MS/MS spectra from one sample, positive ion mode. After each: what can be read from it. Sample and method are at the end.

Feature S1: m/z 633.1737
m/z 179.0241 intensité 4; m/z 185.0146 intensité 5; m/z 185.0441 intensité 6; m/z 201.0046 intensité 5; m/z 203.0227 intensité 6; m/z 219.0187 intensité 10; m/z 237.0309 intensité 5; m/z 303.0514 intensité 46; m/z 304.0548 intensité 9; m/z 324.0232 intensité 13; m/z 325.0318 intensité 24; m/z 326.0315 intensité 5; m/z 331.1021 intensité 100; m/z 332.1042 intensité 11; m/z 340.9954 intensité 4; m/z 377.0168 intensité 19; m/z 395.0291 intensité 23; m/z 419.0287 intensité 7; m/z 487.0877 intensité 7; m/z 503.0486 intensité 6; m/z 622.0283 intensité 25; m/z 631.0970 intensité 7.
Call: Best ion formula, uncertain: C28H34NaO15+. This scan alone may not settle the call. Confidence 0.54. Retention time: 1.0 min.
Peaks:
201.0046 C7H5O7+
303.0514 C15H11O7+
377.0168 C16H9O11+
419.0287 C18H11O12+
487.0877 C21H20NaO12+ (C7H14O3 lost)
503.0486 C20H16NaO14+ (C8H18O lost)
Chance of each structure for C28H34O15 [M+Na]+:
11% Hesperidin, COc1ccc(C2CC(=O)c3c(O)cc(OC4OC(COC5OC(C)C(O)C(O)C5O)C(O)C(O)C4O)cc3O2)cc1O
89% something else

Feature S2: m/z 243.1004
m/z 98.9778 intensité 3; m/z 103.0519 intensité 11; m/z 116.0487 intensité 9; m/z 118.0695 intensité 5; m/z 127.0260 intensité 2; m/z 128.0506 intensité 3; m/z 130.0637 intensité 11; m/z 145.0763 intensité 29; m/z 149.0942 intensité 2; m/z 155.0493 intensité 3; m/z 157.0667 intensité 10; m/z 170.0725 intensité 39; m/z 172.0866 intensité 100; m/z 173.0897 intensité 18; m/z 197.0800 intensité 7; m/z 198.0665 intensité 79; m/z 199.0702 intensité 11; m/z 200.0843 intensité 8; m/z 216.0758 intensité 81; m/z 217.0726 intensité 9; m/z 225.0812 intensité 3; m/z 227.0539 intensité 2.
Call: Ion C11H11N6O+, likely [M+H]+ of C11H10N6O; structure open. Confidence 0.71. Retention time: 1.8 min.
Peaks:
116.0487 C8H6N+ (C3H5N5O lost)
145.0763 C9H9N2+ (C2H2N4O lost)
170.0725 C10H8N3+ (CH3N3O lost)
172.0866 C10H10N3+ (CHN3O lost)

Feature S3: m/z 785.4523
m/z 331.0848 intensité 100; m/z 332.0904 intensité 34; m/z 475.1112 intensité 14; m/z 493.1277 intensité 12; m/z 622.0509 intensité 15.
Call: Ion C44H65O12+, likely [M+H]+ of C44H64O12; structure open. Confidence 0.71. Retention time: 1.7 min.
Chance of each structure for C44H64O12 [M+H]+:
10% CC=C(C)C(CCC(C)CCCC(C)C(C)CCC(C)C)OC1C(CO)OC(Oc2cc(O)c3c(=O)c(O)c(-c4ccc(OC)c(OC)c4)oc3c2)C(O)C1O
90% something else

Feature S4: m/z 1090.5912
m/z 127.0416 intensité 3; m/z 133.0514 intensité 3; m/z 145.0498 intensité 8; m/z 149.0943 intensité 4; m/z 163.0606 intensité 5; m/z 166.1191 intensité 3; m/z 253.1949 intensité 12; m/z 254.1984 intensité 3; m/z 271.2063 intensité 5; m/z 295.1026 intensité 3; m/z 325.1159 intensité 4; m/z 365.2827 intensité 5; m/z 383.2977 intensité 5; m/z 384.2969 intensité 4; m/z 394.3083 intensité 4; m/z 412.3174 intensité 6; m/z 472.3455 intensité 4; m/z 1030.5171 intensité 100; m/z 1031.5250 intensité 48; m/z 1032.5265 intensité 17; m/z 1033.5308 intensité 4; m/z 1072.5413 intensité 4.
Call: Best ion formula, uncertain: C55H89NNaO19+. Confidence 0.56. Retention time: 2.3 min.
Peaks:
145.0498 C6H9O4+
163.0606 C6H11O5+
383.2977 C26H39O2+
1031.5250 C52H80NaO19+ (C3H9N lost)

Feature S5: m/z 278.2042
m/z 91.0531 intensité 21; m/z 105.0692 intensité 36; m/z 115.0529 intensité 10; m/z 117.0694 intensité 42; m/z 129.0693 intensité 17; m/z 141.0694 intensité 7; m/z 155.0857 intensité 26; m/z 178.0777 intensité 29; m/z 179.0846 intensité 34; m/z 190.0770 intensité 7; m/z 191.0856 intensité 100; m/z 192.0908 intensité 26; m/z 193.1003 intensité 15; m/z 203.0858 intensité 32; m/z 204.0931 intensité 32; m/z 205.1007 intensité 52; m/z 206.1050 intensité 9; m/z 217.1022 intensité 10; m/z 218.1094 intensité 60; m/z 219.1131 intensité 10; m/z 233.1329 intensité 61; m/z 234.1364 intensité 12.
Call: Reads as calcium adduct ion (CaC12H32NO3+). Confidence 0.51. Retention time: 3.1 min.

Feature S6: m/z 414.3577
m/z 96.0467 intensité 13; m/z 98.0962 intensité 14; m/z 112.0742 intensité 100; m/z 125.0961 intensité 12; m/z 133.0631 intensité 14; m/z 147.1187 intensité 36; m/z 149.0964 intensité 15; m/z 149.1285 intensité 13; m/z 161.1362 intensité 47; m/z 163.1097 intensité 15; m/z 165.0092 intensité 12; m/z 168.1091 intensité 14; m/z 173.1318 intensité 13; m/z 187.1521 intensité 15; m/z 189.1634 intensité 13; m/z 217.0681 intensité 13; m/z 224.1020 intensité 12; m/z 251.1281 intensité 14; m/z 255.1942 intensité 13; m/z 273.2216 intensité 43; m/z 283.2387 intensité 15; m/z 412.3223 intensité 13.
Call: Best ion formula, uncertain: C24H48NO4+. Retention time: 2.9 min.

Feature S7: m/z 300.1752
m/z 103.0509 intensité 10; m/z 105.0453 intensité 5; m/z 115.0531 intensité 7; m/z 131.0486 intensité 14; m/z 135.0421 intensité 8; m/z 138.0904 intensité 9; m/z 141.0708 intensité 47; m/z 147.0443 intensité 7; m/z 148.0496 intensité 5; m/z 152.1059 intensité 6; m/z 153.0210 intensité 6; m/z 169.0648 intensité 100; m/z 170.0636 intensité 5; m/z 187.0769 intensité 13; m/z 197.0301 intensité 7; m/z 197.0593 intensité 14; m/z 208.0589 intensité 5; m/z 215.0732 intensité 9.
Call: Best ion formula, uncertain: C20H23NNa+. This ion alone may not settle the call. Some main peaks are unassigned, so the spectrum may be mixed. Retention time: 3.3 min.

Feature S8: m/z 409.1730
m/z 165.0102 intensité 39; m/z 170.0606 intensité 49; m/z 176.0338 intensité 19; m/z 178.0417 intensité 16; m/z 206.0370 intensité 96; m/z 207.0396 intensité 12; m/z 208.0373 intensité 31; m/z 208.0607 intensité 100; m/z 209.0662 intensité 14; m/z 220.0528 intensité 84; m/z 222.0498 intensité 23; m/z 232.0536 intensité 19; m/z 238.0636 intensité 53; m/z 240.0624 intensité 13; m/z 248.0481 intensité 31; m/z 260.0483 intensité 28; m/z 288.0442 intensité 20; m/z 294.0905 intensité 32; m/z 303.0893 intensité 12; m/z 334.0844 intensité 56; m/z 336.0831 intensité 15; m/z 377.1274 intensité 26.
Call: Likely metal adduct ion. Confidence 0.66. Retention time: 3.0 min.

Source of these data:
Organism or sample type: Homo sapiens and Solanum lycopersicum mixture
MS platform: maXis
Material: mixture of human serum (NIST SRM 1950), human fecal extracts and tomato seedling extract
Serum percent: 25
Extract: 70/30 methanol/water, SPE Oasis HLB
Project: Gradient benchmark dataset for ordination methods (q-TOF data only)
